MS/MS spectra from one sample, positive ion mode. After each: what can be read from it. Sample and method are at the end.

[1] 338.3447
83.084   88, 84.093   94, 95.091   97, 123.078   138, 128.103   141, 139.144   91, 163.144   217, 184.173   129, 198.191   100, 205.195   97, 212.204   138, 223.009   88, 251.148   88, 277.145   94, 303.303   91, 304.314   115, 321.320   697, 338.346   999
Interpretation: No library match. No formula scored well. Low-mass fragments fit 83.084 C6H11+. It comes off at 470 s.

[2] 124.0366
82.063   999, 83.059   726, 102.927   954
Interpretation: Ion formula probably C4H7NNaO2+. A better scan would help confirm this. It comes off at 478 s.

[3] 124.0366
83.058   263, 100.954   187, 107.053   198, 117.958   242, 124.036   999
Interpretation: Ion formula probably C4H7NNaO2+. A better scan would help confirm this. It comes off at 479 s.

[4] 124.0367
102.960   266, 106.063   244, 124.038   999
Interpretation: Ion formula probably C4H7NNaO2+. A better scan would help confirm this. It comes off at 481 s.

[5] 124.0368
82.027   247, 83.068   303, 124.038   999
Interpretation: Ion formula probably C4H7NNaO2+. A better scan would help confirm this. It comes off at 482 s.

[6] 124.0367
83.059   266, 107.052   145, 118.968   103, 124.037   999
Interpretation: Ion formula probably C4H7NNaO2+. A better scan would help confirm this. It comes off at 485 s.

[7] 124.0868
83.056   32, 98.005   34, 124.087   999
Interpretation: Composition C6H10N3+; not identified further. A better scan would help confirm this. It comes off at 493 s.

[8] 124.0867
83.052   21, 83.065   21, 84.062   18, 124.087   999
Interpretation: Ion C6H10N3+, likely [M+H]+ of C6H9N3; structure open. It comes off at 509 s.

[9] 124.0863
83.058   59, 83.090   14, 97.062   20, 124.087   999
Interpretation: Composition C6H10N3+; not identified further. A better scan would help confirm this. It comes off at 510 s.

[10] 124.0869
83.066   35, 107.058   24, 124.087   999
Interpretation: Ion formula probably C6H10N3+. A better scan would help confirm this. It comes off at 514 s.

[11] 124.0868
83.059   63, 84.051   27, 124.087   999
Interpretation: Composition C6H10N3+; not identified further. A better scan would help confirm this. It comes off at 518 s.

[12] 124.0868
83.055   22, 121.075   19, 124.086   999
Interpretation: Composition C6H10N3+; not identified further. A better scan would help confirm this. It comes off at 519 s.

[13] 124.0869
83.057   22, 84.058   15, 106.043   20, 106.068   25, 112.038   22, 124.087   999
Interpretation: Composition C6H10N3+; not identified further. It comes off at 531 s.

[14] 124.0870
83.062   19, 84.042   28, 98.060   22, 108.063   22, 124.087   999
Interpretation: Composition C6H10N3+; not identified further. It comes off at 533 s.

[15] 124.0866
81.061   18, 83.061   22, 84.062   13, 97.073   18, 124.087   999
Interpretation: Composition C6H10N3+; not identified further. It comes off at 538 s.
